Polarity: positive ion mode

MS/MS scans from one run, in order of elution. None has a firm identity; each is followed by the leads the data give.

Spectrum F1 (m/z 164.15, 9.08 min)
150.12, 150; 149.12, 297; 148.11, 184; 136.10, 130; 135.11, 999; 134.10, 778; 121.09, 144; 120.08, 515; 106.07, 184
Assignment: Likely formula C11H17N ([M+H]+, ion C11H18N+).

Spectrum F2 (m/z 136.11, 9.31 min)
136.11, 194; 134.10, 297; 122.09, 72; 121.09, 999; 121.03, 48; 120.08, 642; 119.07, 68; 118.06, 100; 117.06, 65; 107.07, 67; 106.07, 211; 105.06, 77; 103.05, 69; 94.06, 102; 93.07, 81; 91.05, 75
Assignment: Ion formula C9H14N+; adduct and structure open.

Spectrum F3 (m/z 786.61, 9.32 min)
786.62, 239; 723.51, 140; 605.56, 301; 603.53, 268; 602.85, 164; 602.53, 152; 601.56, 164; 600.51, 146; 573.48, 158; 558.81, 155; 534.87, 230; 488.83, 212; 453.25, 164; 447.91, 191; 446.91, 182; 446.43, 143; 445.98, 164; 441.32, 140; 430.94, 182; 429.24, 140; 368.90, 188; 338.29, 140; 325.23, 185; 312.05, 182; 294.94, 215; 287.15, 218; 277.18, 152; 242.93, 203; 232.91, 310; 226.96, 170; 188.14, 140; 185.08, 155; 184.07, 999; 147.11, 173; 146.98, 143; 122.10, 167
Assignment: Tentative composition C44H85NO8P+.

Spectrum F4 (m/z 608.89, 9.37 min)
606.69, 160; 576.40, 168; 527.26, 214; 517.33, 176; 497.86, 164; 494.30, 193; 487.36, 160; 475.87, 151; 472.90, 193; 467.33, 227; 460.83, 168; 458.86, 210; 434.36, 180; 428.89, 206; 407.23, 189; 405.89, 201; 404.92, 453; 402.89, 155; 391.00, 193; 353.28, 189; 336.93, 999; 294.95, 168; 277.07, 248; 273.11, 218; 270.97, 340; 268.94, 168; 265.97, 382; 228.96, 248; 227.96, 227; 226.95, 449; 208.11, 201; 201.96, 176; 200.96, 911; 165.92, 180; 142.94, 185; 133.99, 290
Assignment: Reads as inorganic or metal-containing ion. (p = 0.65)

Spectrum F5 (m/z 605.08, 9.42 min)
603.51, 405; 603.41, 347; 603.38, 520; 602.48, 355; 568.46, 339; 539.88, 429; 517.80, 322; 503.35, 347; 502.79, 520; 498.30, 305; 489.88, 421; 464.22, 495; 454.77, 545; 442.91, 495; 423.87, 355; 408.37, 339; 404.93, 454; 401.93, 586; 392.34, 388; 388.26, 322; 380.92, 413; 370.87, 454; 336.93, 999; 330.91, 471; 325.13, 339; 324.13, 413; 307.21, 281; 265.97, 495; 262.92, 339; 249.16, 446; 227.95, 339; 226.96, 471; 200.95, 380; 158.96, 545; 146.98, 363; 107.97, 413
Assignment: Reads as inorganic or metal-containing ion. (p = 0.65)

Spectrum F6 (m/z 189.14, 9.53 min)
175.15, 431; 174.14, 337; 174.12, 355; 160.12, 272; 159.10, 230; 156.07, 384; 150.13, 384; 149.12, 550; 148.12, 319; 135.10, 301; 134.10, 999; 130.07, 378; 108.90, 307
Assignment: Tentative composition C12H17N2+. A better scan would help confirm this.

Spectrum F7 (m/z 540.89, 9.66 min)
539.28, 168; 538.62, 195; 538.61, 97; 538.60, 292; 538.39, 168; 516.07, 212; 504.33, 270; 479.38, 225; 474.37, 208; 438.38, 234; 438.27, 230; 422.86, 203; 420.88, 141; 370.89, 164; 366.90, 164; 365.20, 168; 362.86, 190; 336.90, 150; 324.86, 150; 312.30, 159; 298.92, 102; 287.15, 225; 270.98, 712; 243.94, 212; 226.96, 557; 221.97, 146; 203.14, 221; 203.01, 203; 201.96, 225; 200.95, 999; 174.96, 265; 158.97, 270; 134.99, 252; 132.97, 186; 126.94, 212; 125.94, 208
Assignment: Reads as inorganic or metal-containing ion. (p = 0.65)

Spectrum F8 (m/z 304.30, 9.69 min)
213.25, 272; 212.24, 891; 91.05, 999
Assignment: [M]+ of C21H38N: Benzododecinium, CCCCCCCCCCCC[N+](C)(C)Cc1ccccc1, or an isomer much like it.

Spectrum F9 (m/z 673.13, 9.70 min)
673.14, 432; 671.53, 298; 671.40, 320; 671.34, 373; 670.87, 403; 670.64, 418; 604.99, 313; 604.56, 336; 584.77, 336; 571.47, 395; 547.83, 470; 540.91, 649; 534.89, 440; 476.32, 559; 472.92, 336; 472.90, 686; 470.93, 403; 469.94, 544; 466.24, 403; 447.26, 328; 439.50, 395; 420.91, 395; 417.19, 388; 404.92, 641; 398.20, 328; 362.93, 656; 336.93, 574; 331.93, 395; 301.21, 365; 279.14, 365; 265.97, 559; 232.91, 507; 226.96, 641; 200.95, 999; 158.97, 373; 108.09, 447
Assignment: Reads as inorganic or metal-containing ion. (p = 0.65)

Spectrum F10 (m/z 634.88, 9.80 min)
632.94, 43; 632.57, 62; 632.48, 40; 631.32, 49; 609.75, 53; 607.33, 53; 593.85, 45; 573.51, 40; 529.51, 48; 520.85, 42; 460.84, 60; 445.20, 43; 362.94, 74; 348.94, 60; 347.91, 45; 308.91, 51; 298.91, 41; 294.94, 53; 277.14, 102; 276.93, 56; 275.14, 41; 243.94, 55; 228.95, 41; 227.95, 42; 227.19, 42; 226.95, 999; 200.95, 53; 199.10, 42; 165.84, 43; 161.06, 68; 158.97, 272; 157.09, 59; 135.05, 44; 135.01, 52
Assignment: Reads as inorganic or metal-containing ion. (p = 0.65)

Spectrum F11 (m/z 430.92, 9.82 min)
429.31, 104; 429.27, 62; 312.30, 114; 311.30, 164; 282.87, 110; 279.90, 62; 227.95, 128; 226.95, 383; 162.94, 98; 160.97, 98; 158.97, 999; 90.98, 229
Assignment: Reads as salt cluster ion (C6H6O12Na7+). (p = 0.84)

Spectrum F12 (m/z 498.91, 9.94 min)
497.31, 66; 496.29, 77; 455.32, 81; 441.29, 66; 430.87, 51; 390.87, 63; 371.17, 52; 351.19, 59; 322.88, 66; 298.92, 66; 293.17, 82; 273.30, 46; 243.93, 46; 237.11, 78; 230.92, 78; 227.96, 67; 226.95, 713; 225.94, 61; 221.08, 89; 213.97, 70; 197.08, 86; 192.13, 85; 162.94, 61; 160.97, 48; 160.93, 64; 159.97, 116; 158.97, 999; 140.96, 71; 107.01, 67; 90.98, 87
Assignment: Reads as inorganic or metal-containing ion. (p = 0.65)

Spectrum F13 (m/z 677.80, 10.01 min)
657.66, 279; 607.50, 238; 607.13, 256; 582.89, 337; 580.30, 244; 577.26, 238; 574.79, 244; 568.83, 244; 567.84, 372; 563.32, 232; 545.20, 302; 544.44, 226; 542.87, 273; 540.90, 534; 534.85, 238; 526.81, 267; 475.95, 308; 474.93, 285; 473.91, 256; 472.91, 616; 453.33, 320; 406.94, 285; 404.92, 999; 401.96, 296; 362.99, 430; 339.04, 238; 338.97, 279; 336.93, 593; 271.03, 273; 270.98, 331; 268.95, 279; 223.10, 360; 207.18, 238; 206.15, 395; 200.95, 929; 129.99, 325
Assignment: Reads as inorganic or metal-containing ion. (p = 0.65)

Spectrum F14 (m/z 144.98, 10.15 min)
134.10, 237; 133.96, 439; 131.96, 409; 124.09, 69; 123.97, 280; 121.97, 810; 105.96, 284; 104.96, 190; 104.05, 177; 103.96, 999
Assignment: Reads as inorganic or metal-containing ion. (p = 0.80)

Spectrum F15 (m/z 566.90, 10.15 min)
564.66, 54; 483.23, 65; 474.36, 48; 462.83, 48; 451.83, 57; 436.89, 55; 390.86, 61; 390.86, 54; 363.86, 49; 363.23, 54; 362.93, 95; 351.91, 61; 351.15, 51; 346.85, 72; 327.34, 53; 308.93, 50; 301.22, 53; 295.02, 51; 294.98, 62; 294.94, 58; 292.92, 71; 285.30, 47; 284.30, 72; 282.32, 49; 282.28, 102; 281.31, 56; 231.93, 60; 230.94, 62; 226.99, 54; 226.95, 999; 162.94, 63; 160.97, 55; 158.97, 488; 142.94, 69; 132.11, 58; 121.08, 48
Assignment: Reads as inorganic or metal-containing ion. (p = 0.65)
